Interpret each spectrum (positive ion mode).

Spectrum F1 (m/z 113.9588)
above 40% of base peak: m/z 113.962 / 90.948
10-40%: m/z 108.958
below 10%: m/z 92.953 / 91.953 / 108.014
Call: Reads as inorganic or metal-containing ion. This scan alone may not settle the call. tR 747 s.

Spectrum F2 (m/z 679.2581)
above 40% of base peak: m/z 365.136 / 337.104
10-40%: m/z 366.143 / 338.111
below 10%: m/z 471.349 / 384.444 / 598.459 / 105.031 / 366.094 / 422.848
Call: Tentative formulas, best first: C31H44NaO15+ (50% of fragment height). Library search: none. tR 766 s.

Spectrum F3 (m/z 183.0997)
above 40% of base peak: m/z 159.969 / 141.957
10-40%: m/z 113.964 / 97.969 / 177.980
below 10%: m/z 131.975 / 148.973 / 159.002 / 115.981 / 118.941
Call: Reads as inorganic or metal-containing ion. tR 772 s.

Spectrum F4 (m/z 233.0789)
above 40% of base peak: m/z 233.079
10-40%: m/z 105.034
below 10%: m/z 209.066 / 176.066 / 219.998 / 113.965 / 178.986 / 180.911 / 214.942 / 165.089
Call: Best ion formula, uncertain: C11H14NaO4+. This scan alone may not settle the call. tR 773 s.

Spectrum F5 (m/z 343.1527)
above 40% of base peak: m/z 163.076 [C10H11O2+ (loss of C10H12O3)]
10-40%: m/z 105.033 [C7H5O+] / 164.081
below 10%: m/z 283.022 / 322.361 / 164.112 / 165.077 / 261.932 / 107.037 / 245.952
Call: [M+H]+ of C20H22O5; best candidate, uncertain: Di(propylene glycol) dibenzoate, CC(COCC(C)OC(=O)c1ccccc1)OC(=O)c1ccccc1. This scan alone may not settle the call. tR 778 s.
Possible structures for C20H22O5 [M+H]+ (probability): Di(propylene glycol) dibenzoate, CC(COCC(C)OC(=O)c1ccccc1)OC(=O)c1ccccc1, p=0.52 | 2-(2-benzoyloxypropoxy)propyl benzoate, CC(COC(=O)c1ccccc1)OCC(C)OC(=O)c1ccccc1, p=0.06 | 3-(3-benzoyloxypropoxy)propyl benzoate, O=C(OCCCOCCCOC(=O)c1ccccc1)c1ccccc1, p=0.06 | 2-(1-benzoyloxypropan-2-yloxy)propyl benzoate, CC(COC(=O)c1ccccc1)OC(C)COC(=O)c1ccccc1, p=0.05 | something else, p=0.31

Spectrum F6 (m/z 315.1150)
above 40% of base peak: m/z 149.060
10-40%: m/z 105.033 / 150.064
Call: Tentative formulas, best first: C19H20ClO2+ (64% of fragment height). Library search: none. tR 780 s.

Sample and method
Organism: Homo sapiens
Acquired on: maXis
Study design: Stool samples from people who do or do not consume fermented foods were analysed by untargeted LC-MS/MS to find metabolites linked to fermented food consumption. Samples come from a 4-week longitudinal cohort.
Preparation in this study: Fecal extraction by standard SOP; Dionex UHPLC with Kinetex C18 column (50x2.1 mm), water/acetonitrile with 0.1% formic acid gradient, 13 min; Bruker maXis Impact HD qTOF, m/z 80-2000, data-dependent MS/MS.
Material: feces
Data set: Danone fermentation study
Accession: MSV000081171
